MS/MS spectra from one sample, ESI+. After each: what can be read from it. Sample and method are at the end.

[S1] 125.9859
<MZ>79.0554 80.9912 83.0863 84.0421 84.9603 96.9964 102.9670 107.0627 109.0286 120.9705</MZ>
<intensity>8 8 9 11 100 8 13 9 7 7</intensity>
Probably not a sample metabolite as such: magnesium adduct ion, MgC3H4NOS+. It comes off at 1.1 min.

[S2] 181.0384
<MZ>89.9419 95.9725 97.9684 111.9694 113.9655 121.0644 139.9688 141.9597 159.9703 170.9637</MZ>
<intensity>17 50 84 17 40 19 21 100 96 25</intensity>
Reads as inorganic or metal-containing ion. It comes off at 1.2 min.

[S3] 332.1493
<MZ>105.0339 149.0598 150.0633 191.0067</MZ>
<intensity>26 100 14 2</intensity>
[M+NH4]+ of C18H18O5; a weak lead is Diethylene glycol dibenzoate, O=C(OCCOCCOC(=O)c1ccccc1)c1ccccc1 or something close to it. This ion alone may not settle the call. It comes off at 1.7 min.
Assigned peaks: 149.0598: C9H9O2+; 105.0339: C7H5O+

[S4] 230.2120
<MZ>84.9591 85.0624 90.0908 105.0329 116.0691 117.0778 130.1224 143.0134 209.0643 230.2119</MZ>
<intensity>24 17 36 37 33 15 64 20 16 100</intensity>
Ion C13H28NO2+, likely [M+H]+ of C13H27NO2; structure open. It comes off at 2.6 min.

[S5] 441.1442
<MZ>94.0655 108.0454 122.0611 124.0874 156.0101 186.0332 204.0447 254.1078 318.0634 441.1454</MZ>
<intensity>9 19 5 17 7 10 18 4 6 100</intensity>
Likely Cc1cc(C)nc(NS(=O)(=O)c2ccc(NC3OC(CO)C(O)C(O)C3O)cc2)n1 (C18H24N4O7S, [M+H]+). Class: Benzene and substituted derivatives. It comes off at 2.7 min.
Structure candidates for C18H24N4O7S [M+H]+, most likely first: Cc1cc(C)nc(NS(=O)(=O)c2ccc(NC3OC(CO)C(O)C(O)C3O)cc2)n1: 73%; something else: 27%
Assigned peaks: 441.1454: C18H25N4O7S+ precursor; 254.1078: C9H20NO5S+; 124.0874: C6H10N3+ (piece *Nc1nc(C)cc(C)n1); 122.0611: C7H8NO+; 108.0454: C6H6NO+; 94.0655: C6H8N+

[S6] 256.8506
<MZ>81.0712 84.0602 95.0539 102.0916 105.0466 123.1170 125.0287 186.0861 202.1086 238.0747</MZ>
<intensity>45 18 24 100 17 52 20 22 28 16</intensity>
No confident formula. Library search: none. It comes off at 2.7 min.

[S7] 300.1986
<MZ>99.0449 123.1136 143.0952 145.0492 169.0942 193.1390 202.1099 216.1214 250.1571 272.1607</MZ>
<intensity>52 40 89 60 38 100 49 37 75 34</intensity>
By mass alone: 99.0449 C5H7O2+. No confident formula. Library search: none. It comes off at 2.7 min.

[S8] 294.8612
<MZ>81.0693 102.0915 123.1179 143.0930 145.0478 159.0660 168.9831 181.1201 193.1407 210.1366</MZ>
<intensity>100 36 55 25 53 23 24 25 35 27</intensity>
No confident formula. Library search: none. It comes off at 2.8 min.

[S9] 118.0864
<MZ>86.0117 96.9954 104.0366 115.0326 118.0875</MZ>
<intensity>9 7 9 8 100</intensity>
The ion is C5H12NO2+. It comes off at 2.9 min.

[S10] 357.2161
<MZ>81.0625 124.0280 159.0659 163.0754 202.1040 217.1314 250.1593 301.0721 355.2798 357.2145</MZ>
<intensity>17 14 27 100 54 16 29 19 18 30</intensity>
No confident formula. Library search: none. It comes off at 2.9 min.

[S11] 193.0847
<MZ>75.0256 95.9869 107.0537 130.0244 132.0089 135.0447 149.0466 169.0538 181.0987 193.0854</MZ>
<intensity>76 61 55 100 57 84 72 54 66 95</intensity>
The ion is C9H14NaO3+. This ion alone may not settle the call. Some main peaks are unassigned, so the spectrum may be mixed. It comes off at 3.0 min.

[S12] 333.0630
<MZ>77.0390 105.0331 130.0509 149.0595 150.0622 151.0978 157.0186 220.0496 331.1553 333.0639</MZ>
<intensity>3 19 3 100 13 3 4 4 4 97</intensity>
[M+Na]+ of C12H14N4O4S; best candidate, uncertain: Sulfadimethoxine, COc1cc(NS(=O)(=O)c2ccc(N)cc2)nc(OC)n1. This ion alone may not settle the call. It comes off at 3.2 min.
Assigned peaks: 333.0639: C12H14N4NaO4S+ precursor; 149.0595: C9H9O2+; 105.0331: C7H5O+

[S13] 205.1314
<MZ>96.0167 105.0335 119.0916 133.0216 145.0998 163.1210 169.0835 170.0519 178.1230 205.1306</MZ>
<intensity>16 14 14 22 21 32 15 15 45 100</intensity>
The ion is C10H18N2NaO+. This ion alone may not settle the call. Some main peaks are unassigned, so the spectrum may be mixed. It comes off at 3.2 min.

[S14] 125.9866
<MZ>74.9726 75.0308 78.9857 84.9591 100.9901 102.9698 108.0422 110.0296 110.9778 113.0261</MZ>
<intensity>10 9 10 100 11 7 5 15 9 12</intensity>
Probably not a sample metabolite as such: calcium adduct ion, CaC3H4NO2+. A better scan would help confirm this. It comes off at 3.3 min.

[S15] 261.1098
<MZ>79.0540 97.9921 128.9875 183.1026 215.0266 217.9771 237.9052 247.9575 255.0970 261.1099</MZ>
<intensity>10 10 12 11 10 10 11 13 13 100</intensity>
Tentative composition C13H18NaO4+. A better scan would help confirm this. It comes off at 3.5 min.

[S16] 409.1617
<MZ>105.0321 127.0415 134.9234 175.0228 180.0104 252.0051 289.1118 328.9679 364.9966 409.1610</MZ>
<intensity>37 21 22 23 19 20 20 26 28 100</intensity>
Tentative composition C22H26NaO6+. A better scan would help confirm this. Some main peaks are unassigned, so the spectrum may be mixed. It comes off at 4.0 min.

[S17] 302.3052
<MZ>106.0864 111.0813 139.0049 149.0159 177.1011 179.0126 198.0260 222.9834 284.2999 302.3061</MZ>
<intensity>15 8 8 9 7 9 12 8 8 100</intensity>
Tentative composition C18H40NO2+. It comes off at 4.5 min.

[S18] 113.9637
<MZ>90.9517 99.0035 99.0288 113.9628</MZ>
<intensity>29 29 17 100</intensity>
Reads as inorganic or metal-containing ion. A better scan would help confirm this. It comes off at 5.1 min.

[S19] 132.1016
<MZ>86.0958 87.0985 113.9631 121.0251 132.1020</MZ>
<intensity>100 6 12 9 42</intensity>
[M+H]+ of C6H13NO2; a weak lead is Leucine, CC(C)CC(N)C(=O)O or something close to it. Class: Carboxylic acids and derivatives. It comes off at 5.2 min.
Structure candidates for C6H13NO2 [M+H]+, most likely first: Leucine, CC(C)CC(N)C(=O)O: 61%; Isoleucine, CCC(C)C(N)C(=O)O: 7%; something else: 32%
Assigned peaks: 132.1020: C6H14NO2+ precursor; 86.0958: C5H12N+

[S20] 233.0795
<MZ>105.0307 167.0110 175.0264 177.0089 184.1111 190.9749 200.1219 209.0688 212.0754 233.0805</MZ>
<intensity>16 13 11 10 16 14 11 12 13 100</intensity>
Tentative composition C11H14NaO4+. A better scan would help confirm this. It comes off at 5.3 min.

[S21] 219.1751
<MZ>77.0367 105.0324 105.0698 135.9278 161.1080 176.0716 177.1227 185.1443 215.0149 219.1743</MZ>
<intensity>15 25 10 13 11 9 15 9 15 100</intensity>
Ion C15H23O+, likely [M+H]+ of C15H22O; structure open. It comes off at 5.5 min.

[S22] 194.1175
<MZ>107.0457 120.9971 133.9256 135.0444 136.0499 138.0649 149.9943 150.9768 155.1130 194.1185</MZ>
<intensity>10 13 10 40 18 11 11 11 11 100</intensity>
Tentative composition C11H16NO2+. It comes off at 5.6 min.

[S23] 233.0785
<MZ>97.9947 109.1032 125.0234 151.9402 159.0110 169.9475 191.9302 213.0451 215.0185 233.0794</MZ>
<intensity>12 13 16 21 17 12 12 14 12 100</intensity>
Tentative composition C11H14NaO4+. A better scan would help confirm this. It comes off at 6.0 min.

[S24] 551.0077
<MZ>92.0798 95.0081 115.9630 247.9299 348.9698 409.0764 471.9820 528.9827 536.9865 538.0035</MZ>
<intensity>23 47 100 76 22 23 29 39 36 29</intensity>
No confident formula. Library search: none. It comes off at 6.2 min.

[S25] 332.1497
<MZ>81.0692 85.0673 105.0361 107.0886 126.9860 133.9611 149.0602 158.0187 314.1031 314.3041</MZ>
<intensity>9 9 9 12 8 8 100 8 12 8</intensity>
Tentative composition C18H22NO5+. It comes off at 6.2 min.
Assigned peaks: 149.0602: C9H9O2+; 81.0692: C6H9+

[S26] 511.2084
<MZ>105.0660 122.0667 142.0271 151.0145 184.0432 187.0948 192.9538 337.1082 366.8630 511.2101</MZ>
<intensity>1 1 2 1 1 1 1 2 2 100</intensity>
Tentative composition C30H32NaO6+. This ion alone may not settle the call. It comes off at 6.5 min.

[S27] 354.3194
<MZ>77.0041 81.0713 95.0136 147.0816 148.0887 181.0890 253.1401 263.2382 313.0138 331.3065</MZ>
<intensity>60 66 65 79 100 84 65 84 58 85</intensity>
By mass alone: 95.0136 C5H3O2+. No confident formula. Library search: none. It comes off at 6.6 min.

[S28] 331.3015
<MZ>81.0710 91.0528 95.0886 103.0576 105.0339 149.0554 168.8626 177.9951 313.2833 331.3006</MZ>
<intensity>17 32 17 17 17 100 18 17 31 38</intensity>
By mass alone: 81.0710 C6H9+. No confident formula. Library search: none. It comes off at 6.6 min.

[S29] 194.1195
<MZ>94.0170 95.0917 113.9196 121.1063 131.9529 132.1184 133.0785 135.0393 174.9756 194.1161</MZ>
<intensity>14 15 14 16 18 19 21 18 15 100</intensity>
Tentative composition C11H16NO2+. A better scan would help confirm this. Some main peaks are unassigned, so the spectrum may be mixed. It comes off at 6.7 min.

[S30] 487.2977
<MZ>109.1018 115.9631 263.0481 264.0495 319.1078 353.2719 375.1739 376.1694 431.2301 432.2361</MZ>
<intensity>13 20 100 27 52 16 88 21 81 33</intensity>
Ion C29H44O4P+, likely [M+H]+ of C29H43O4P; structure open. It comes off at 6.8 min.
Structure candidates for C29H43O4P [M+H]+, most likely first: CC(C)(C)c1cc2c(c(C(C)(C)C)c1)OP(=O)(O)Oc1c(cc(C(C)(C)C)cc1C(C)(C)C)C2: 38%; C=CC(C)(C)c1ccc(OP(=O)(O)Oc2ccc(C(C)(C)C)cc2C(C)(C)C)c(C(C)(C)C)c1: 3%; something else: 59%
Assigned peaks: 375.1739: C21H28O4P+; 319.1078: C17H20O4P+; 109.1018: C8H13+

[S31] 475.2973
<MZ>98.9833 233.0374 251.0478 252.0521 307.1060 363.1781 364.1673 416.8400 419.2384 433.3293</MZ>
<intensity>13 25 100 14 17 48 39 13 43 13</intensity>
Tentative composition C28H44O4P+. Some main peaks are unassigned, so the spectrum may be mixed. It comes off at 7.1 min.

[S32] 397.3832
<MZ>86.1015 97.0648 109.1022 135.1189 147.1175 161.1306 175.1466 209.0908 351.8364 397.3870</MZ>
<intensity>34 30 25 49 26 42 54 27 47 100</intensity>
The ion is C29H49+. A better scan would help confirm this. Some main peaks are unassigned, so the spectrum may be mixed. It comes off at 7.4 min.

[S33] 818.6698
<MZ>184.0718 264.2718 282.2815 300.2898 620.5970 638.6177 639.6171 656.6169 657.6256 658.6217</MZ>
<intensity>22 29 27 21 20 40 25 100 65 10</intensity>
Ion C46H92NO10+, likely [M+H]+ of C46H91NO10; structure open. It comes off at 7.9 min.
Assigned peaks: 656.6169: C40H82NO5+; 620.5970: C40H78NO3+; 300.2898: C18H38NO2+; 282.2815: C18H36NO+

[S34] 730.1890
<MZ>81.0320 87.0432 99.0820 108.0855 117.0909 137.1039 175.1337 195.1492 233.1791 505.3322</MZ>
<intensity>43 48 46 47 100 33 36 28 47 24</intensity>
Tentative composition C30H36NO20+. A better scan would help confirm this. Some main peaks are unassigned, so the spectrum may be mixed. It comes off at 8.3 min.

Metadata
Mass spectrometer: maXis
Study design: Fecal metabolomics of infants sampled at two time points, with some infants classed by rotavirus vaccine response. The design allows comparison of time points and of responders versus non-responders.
Run details: run type: blank
Dataset: CMI - UVA Fecal Metabolomics 10.11.2018
